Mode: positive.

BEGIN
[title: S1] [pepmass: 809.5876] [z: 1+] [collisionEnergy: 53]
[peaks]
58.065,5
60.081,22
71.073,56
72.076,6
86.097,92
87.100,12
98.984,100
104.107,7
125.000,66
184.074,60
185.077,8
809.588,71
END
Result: Small ions: 104.107 C5H14NO+, 86.097 C5H12N+, 60.081 C3H10N+. No formula scored well. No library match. Observed at 8.1 min.

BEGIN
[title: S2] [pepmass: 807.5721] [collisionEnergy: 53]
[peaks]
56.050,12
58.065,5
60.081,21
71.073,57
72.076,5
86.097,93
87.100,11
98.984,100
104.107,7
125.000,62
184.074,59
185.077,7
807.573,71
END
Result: Probably PC 38:6, C46H80NO8P, as [M+H]+. What was isolated is the M+1 isotope of that ion. Observed at 8.1 min.

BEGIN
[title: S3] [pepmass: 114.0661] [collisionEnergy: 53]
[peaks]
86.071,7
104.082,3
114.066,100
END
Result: Tentatively Creatinine, CN1CC(=O)NC1=N or a related isomer (C4H7N3O, [M+H]+). Observed at 8.1 min.
Peaks:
- 86.071 C3H8N3+ (loss of CO)
- 114.066 precursor
Possible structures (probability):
- 0.27 Creatinine, CN1CC(=O)NC1=N as [M+H]+
- 0.12 Creatine, CN(CC(=O)O)C(=N)N as [M+H-H2O]+
- 0.61 not listed

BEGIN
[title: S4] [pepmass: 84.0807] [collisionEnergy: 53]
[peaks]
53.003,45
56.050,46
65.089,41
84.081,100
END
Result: Ion C5H10N+, likely [M+H]+ of C5H9N; structure open. The spectrum may be mixed. Observed at 8.2 min.

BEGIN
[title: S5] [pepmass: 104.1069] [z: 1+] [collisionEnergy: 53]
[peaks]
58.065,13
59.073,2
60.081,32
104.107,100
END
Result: [M]+ of C5H14NO; best candidate, uncertain: Choline, C[N+](C)(C)CCO. Observed at 8.2 min.
Peaks:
- 58.065 C3H8N+ (loss of C2H6O)
- 60.081 C3H10N+ (loss of C2H4O)
- 104.107 precursor
Possible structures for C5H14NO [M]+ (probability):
- 0.66 Choline, C[N+](C)(C)CCO
- 0.34 not listed

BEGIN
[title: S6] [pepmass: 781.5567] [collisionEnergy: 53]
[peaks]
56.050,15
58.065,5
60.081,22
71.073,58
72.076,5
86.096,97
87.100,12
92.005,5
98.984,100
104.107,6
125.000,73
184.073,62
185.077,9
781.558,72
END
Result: The ion is C44H79NO8P+. What was isolated is the M+1 isotope of that ion. Observed at 8.2 min.

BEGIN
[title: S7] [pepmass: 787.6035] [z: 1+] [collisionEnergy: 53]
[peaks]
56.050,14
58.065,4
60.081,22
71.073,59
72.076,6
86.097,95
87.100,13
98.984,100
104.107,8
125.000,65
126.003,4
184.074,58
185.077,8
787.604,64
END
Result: The ion is C44H85NO8P+. Class: Glycerophospholipids. What was isolated is the M+1 isotope of that ion. Observed at 8.2 min.

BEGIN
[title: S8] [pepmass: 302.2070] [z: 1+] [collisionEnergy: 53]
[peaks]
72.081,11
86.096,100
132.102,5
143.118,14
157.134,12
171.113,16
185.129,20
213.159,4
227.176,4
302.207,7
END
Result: Tentatively Ala-Ile-Val, CCC(C)C(NC(=O)C(C)N)C(=O)NC(C(=O)O)C(C)C or a related isomer (C14H27N3O4, [M+H]+). Observed at 8.2 min.
Peaks:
- 72.081 C4H10N+
- 86.096 C5H12N+
- 132.102 C6H14NO2+ (loss of C8H14N2O2)
- 143.118 C7H15N2O+ (loss of C7H13NO3)
- 157.134 C8H17N2O+ (loss of C6H11NO3)
- 171.113 C8H15N2O2+ (loss of C6H13NO2)
- 185.129 C9H17N2O2+ (loss of C5H11NO2)
- 213.159 C11H21N2O2+ (loss of C3H7NO2)
- 227.176 C12H23N2O2+ (loss of C2H5NO2)
- 302.207 precursor
Possible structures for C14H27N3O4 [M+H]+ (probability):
- 0.54 Ala-Ile-Val, CCC(C)C(NC(=O)C(C)N)C(=O)NC(C(=O)O)C(C)C
- 0.06 Ala-Leu-Val, CC(C)CC(NC(=O)C(C)N)C(=O)NC(C(=O)O)C(C)C
- 0.40 not listed

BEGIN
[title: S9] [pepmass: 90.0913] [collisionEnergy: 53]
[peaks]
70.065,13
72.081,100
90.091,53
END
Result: [M+H]+ of C4H11NO, probably Dimethylethanolamine, CN(C)CCO. Observed at 8.2 min.
Peaks:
- 72.081 C4H10N+ (loss of H2O)
- 90.091 precursor
Possible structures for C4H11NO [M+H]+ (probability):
- 0.77 Dimethylethanolamine, CN(C)CCO
- 0.23 not listed

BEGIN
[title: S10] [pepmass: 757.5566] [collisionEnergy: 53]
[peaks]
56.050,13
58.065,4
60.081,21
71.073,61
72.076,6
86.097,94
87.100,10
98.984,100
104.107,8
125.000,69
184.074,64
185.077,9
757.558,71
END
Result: [M+H]+ of PC 34:3, C42H78NO8P. What was isolated is the M+1 isotope of that ion. Observed at 8.3 min.

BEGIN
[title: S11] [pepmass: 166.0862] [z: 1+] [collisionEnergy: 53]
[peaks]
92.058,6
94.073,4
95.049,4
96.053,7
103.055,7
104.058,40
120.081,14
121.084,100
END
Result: The ion is C9H12NO2+. Some main peaks are unassigned, so the spectrum may be mixed. Observed at 8.3 min.

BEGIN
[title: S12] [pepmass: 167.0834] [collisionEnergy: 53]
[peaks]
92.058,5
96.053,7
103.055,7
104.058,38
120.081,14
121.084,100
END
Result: Small ions: 120.081 C8H10N+, 103.055 C8H7+. No formula scored well. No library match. The spectrum may be mixed. Observed at 8.4 min.

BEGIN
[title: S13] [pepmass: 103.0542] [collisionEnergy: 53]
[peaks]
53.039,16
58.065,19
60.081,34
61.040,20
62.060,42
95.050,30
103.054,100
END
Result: The ion is C8H7+. This scan alone may not settle the call. Some main peaks are unassigned, so the spectrum may be mixed. Observed at 8.4 min.

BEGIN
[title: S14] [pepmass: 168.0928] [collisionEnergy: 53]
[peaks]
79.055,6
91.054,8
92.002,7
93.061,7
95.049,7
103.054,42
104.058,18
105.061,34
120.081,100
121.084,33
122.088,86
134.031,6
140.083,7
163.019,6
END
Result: The ion is C9H12NO2+. What was isolated is the M+2 isotope of that ion. Observed at 8.4 min.

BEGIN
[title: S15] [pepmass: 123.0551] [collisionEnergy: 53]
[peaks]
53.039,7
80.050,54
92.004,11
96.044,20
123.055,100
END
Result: [M+H]+ of C6H6N2O, probably Nicotinamide, NC(=O)c1cccnc1. Observed at 8.4 min.
Peaks:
- 53.039 C4H5+ (loss of C2H2N2O)
- 80.050 C5H6N+ (loss of HNCO)
- 96.044 C5H6NO+ (loss of HCN)
- 123.055 precursor
Possible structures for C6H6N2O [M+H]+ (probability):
- 0.89 Nicotinamide, NC(=O)c1cccnc1
- 0.04 Isonicotinamide, NC(=O)c1ccncc1
- 0.07 not listed

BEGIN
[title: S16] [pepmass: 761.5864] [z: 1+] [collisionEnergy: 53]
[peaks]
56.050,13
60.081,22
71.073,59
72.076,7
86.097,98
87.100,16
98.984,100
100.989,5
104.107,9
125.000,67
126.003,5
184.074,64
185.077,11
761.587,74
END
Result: Small ions: 104.107 C5H14NO+, 86.097 C5H12N+, 60.081 C3H10N+, 56.050 C3H6N+. No formula scored well. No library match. Observed at 8.4 min.

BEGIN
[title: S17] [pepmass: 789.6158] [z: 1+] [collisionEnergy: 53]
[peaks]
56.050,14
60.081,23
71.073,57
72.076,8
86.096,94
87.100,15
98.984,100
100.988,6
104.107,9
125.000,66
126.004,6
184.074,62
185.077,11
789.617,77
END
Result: Small ions: 104.107 C5H14NO+, 86.096 C5H12N+, 60.081 C3H10N+, 56.050 C3H6N+. No formula scored well. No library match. Observed at 8.4 min.

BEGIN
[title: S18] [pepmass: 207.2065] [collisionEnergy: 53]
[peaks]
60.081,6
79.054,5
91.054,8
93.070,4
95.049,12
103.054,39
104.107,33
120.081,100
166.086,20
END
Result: Small ions: 104.107 C5H14NO+, 60.081 C3H10N+. No formula scored well. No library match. Observed at 8.4 min.

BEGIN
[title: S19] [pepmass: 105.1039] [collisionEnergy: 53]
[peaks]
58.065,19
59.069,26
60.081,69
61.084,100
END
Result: Small ions: 60.081 C3H10N+, 58.065 C3H8N+. No formula scored well. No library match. The spectrum may be mixed. Observed at 8.4 min.

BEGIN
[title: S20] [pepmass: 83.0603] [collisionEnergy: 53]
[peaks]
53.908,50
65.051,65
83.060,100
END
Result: The ion is C4H7N2+. This scan alone may not settle the call. Observed at 8.4 min.

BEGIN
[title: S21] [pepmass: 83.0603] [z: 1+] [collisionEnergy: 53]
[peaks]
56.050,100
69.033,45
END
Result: Ion C4H7N2+, likely [M+H]+ of C4H6N2; structure open. This scan alone may not settle the call. Observed at 8.5 min.
Peaks:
- 56.050 C3H6N+ (loss of HCN)
Possible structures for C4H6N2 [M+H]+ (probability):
- 0.19 Fomepizole, Cc1cn[nH]c1
- 0.05 1-Methylimidazole, Cn1ccnc1
- 0.76 not listed

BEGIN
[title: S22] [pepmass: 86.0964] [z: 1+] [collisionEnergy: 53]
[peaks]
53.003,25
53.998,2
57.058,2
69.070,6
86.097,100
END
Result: The ion is C5H12N+. Observed at 8.5 min.

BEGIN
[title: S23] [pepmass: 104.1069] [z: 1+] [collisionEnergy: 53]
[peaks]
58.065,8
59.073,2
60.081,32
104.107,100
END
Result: [M]+ of C5H14NO; best candidate, uncertain: Choline, C[N+](C)(C)CCO. Observed at 8.6 min.
Peaks:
- 58.065 C3H8N+ (loss of C2H6O)
- 60.081 C3H10N+ (loss of C2H4O)
- 104.107 precursor
Possible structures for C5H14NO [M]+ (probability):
- 0.66 Choline, C[N+](C)(C)CCO
- 0.34 not listed

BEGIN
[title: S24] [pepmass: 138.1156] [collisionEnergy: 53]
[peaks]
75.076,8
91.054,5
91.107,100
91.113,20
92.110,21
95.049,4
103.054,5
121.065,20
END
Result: No formula scored well. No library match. Observed at 8.6 min.

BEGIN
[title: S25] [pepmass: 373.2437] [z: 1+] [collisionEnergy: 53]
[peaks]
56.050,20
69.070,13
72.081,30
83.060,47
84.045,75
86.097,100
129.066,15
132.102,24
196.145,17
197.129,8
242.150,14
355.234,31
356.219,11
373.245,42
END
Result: Tentatively Gln-Leu-Ile, CCC(C)C(NC(=O)C(CC(C)C)NC(=O)C(N)CCC(N)=O)C(=O)O or a related isomer (C17H32N4O5, [M+H]+). Observed at 8.6 min.
Peaks:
- 56.050 C3H6N+
- 69.070 C5H9+
- 72.081 C4H10N+
- 83.060 C4H7N2+
- 84.045 C4H6NO+
- 86.097 C5H12N+
- 129.066 C5H9N2O2+
- 132.102 C6H14NO2+
- 196.145 C10H18N3O+ (loss of C7H15NO4)
- 197.129 C10H17N2O2+ (loss of C7H16N2O3)
- 242.150 C11H20N3O3+ (loss of C6H13NO2)
- 355.234 C17H31N4O4+ (loss of H2O)
- 356.219 C17H30N3O5+ (loss of NH3)
- 373.245 precursor
Possible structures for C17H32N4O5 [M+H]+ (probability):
- 0.08 Gln-Ile-Leu, CCC(C)C(NC(=O)C(N)CCC(N)=O)C(=O)NC(CC(C)C)C(=O)O
- 0.05 Gln-Leu-Ile, CCC(C)C(NC(=O)C(CC(C)C)NC(=O)C(N)CCC(N)=O)C(=O)O
- 0.05 Gln-Leu-Leu, CC(C)CC(NC(=O)C(CC(C)C)NC(=O)C(N)CCC(N)=O)C(=O)O
- 0.82 not listed

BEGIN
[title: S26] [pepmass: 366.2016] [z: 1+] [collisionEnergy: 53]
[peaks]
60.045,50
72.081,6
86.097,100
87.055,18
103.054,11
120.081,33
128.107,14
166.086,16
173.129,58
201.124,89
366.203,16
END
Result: Tentatively Ser-Leu-Phe, CC(C)CC(NC(=O)C(N)CO)C(=O)NC(Cc1ccccc1)C(=O)O or a related isomer (C18H27N3O5, [M+H]+). Class: Polypeptides. Observed at 8.6 min.
Peaks:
- 60.045 C2H6NO+
- 72.081 C4H10N+
- 86.097 C5H12N+
- 87.055 C3H7N2O+
- 103.054 C8H7+
- 120.081 C8H10N+
- 128.107 C7H14NO+
- 166.086 C9H12NO2+
- 173.129 C8H17N2O2+ (loss of C10H11NO3)
- 201.124 C9H17N2O3+ (loss of C9H11NO2)
- 366.203 precursor
Possible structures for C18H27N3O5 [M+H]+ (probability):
- 0.26 Ser-Leu-Phe, CC(C)CC(NC(=O)C(N)CO)C(=O)NC(Cc1ccccc1)C(=O)O
- 0.07 Ser-Ile-Phe, CCC(C)C(NC(=O)C(N)CO)C(=O)NC(Cc1ccccc1)C(=O)O
- 0.67 not listed

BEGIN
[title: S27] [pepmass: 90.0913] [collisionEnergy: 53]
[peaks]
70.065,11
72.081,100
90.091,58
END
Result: [M+H]+ of C4H11NO, probably Dimethylethanolamine, CN(C)CCO. Class: Organonitrogen compounds. Observed at 8.7 min.
Peaks:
- 72.081 C4H10N+ (loss of H2O)
- 90.091 precursor
Possible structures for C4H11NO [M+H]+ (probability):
- 0.77 Dimethylethanolamine, CN(C)CCO
- 0.23 not listed

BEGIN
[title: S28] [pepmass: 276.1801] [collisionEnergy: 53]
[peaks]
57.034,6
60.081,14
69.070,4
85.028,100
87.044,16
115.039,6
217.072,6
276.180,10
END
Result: Probably CAR 6:0;O, C13H25NO5, as [M+H]+. The spectrum may be mixed. Observed at 8.7 min.
Peaks:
- 57.034 C3H5O+
- 60.081 C3H10N+
- 69.070 C5H9+
- 85.028 C4H5O2+ (loss of C9H21NO3)
- 87.044 C4H7O2+ (loss of C9H19NO3)
- 115.039 C5H7O3+ (loss of C8H19NO2)
- 276.180 precursor

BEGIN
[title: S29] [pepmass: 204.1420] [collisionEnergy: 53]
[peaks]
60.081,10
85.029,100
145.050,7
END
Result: Best ion formula, uncertain: C9H19N2O3+. What was isolated is the M+1 isotope of that ion. The spectrum may be mixed. Observed at 8.7 min.

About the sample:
Acquired on: Thermo Q Exactive Orbitrap
Run type: pooled QC
This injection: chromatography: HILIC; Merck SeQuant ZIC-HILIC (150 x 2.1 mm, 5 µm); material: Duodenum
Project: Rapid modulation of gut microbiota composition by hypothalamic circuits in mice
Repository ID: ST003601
